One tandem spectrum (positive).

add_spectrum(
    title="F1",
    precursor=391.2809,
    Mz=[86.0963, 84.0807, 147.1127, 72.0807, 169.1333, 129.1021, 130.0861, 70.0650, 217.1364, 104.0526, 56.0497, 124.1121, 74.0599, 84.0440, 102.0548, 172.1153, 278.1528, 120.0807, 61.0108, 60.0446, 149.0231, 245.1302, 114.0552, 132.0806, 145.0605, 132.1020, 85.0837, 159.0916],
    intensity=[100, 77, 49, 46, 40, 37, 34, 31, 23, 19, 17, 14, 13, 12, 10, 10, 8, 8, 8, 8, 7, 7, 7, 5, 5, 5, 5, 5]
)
Formula candidates: C20H35N6O2+, score 0.19. Fragments with one fitting formula: 169.1333 C9H17N2O+, 147.1127 C6H15N2O2+, 132.0806 C9H10N+, 130.0861 C6H12NO2+, 129.1021 C6H13N2O+, 124.1121 C8H14N+, 120.0807 C8H10N+, 114.0552 C5H8NO2+, 102.0548 C4H8NO2+, 86.0963 C5H12N+, 84.0807 C5H10N+, 84.0440 C4H6NO+, 74.0599 C3H8NO+, 72.0807 C4H10N+, 70.0650 C4H8N+, 60.0446 C2H6NO+, 56.0497 C3H6N+. Often a marker: 86.0963 (leucine or isoleucine immonium), 84.0807 (lysine or pipecolate immonium), 70.0650 (proline immonium); isomers are possible. Eluted at 1.0 min.

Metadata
Species: Mus musculus
Acquired on: Q Exactive
Run details: extract: 70% methanol; material: cecum
Project: BAAT knockout mouse metabolome
